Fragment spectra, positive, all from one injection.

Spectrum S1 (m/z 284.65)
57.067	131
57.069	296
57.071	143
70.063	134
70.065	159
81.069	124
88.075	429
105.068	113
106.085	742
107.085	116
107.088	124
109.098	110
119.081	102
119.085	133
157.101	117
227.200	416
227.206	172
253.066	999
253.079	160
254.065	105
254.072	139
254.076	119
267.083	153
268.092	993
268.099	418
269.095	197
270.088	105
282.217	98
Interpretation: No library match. No formula scored well. By mass alone: 70.065 C4H8N+. Eluted at 26.2 min.

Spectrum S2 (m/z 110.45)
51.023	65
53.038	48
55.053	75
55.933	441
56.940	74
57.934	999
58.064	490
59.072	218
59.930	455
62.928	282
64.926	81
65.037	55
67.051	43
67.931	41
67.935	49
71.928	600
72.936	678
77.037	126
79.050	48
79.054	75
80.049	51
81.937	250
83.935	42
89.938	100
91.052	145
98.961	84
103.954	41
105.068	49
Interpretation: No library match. No formula scored well. Eluted at 26.2 min.

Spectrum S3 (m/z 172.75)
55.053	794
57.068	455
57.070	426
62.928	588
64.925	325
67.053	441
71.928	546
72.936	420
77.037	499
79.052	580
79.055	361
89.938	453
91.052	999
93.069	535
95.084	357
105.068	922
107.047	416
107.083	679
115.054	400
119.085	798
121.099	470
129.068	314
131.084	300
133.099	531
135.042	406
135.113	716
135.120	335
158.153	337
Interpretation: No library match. No formula scored well. Eluted at 26.2 min.

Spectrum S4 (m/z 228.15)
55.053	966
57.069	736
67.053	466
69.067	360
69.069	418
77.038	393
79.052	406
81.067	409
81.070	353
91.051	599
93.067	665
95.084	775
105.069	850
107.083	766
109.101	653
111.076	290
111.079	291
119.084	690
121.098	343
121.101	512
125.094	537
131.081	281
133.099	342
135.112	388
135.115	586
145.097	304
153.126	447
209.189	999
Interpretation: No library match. No formula scored well. By mass alone: 121.098 C4H13N2O2+, 81.070 C6H9+, 77.038 C6H5+. Eluted at 26.2 min.

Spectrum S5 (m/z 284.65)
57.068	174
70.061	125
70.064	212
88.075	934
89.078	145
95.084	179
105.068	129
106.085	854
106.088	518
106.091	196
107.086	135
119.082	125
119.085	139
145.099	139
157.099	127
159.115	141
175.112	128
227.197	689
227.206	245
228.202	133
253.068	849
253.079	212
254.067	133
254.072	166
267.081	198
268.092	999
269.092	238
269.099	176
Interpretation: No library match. No formula scored well. Eluted at 26.2 min.

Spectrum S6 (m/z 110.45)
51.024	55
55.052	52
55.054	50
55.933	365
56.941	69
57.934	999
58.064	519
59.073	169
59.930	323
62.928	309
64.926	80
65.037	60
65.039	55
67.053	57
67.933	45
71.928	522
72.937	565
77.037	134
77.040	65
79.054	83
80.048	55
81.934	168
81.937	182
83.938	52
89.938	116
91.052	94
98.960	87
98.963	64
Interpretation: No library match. No formula scored well. Eluted at 26.2 min.

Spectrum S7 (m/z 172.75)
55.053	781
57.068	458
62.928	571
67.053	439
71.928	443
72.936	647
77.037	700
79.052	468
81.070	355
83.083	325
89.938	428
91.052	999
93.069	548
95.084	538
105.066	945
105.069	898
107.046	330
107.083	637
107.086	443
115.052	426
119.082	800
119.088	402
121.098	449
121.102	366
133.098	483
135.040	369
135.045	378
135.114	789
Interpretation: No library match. No formula scored well. Eluted at 26.2 min.

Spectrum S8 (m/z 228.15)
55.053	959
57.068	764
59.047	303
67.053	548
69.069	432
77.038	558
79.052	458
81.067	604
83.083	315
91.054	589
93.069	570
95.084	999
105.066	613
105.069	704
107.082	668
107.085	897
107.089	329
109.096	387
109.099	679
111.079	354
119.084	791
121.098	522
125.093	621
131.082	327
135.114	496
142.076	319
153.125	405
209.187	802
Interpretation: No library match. No formula scored well. By mass alone: 121.098 C4H13N2O2+, 107.082 C3H11N2O2+, 77.038 C6H5+. Eluted at 26.2 min.

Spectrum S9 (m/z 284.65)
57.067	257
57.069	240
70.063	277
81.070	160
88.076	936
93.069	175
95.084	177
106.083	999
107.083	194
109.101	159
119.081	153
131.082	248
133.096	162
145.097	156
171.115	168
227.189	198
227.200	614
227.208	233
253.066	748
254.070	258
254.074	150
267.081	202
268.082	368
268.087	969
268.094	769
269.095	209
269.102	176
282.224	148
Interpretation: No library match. No formula scored well. By mass alone: 81.070 C6H9+. Eluted at 26.2 min.

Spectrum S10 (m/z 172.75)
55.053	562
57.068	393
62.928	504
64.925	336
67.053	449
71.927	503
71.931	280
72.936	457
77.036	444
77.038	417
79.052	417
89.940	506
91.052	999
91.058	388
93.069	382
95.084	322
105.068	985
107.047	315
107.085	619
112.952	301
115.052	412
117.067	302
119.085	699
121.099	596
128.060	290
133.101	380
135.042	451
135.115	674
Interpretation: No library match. No formula scored well. Eluted at 26.2 min.

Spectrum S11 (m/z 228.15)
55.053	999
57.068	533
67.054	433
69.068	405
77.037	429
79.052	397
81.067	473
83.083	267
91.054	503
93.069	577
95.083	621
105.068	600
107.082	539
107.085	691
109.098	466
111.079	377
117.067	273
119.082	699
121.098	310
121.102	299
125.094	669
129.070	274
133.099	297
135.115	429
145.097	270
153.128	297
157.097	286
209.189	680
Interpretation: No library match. No formula scored well. By mass alone: 129.070 C10H9+, 121.098 C4H13N2O2+, 107.082 C3H11N2O2+. Eluted at 26.2 min.

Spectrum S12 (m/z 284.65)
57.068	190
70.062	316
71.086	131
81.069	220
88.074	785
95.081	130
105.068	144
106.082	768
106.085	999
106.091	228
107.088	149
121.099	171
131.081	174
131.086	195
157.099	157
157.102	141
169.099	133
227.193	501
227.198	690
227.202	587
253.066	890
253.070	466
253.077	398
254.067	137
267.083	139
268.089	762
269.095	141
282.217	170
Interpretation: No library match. No formula scored well. By mass alone: 71.086 C5H11+. Eluted at 26.2 min.

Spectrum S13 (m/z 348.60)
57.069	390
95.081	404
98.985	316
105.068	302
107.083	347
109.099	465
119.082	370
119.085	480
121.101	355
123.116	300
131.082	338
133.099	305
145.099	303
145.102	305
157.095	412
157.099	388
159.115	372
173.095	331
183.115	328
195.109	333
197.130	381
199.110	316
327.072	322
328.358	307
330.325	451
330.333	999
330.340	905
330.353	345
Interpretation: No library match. No formula scored well. By mass alone: 119.085 C9H11+. Eluted at 26.2 min.

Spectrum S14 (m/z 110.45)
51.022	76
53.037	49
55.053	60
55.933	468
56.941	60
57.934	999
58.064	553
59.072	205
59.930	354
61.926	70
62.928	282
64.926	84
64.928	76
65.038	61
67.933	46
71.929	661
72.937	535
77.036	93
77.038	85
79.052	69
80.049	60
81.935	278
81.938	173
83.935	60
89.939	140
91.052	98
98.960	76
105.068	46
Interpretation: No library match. No formula scored well. Eluted at 26.2 min.

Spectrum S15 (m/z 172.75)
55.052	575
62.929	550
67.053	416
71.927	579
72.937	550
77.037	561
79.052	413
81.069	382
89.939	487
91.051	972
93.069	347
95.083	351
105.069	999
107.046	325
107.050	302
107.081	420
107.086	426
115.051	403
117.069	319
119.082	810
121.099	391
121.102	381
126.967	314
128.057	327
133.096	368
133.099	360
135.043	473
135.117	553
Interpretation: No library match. No formula scored well. Eluted at 26.2 min.

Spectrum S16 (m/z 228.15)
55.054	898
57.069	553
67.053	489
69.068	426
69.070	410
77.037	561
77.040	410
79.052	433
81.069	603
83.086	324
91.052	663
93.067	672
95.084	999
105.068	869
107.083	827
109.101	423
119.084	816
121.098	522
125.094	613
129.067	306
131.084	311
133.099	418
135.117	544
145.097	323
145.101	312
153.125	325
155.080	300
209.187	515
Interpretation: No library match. No formula scored well. By mass alone: 135.117 C10H15+, 121.098 C4H13N2O2+, 83.086 C6H11+, 69.070 C5H9+, 55.054 C4H7+. Eluted at 26.2 min.

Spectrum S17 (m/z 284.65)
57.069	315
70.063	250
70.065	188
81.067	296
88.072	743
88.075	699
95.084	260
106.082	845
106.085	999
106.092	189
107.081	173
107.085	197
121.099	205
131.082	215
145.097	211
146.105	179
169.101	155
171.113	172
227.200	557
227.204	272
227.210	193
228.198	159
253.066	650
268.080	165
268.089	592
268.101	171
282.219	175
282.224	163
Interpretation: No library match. No formula scored well. By mass alone: 70.065 C4H8N+. Eluted at 26.2 min.

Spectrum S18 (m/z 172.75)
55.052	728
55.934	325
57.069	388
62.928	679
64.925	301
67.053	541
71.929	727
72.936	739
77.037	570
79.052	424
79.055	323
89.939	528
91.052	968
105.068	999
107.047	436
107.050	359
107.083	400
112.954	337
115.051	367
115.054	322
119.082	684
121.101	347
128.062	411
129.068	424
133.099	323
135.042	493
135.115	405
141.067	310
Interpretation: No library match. No formula scored well. Eluted at 26.2 min.

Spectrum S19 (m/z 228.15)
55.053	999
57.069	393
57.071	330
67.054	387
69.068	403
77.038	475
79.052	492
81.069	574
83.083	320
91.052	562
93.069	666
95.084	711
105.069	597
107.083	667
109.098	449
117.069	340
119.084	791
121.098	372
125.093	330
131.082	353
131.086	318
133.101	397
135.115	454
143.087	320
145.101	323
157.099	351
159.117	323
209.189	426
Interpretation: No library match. No formula scored well. By mass alone: 159.117 C12H15+, 131.086 C10H11+, 121.098 C4H13N2O2+, 77.038 C6H5+. Eluted at 26.2 min.

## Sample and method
Organism listed for the study: Water
Preparation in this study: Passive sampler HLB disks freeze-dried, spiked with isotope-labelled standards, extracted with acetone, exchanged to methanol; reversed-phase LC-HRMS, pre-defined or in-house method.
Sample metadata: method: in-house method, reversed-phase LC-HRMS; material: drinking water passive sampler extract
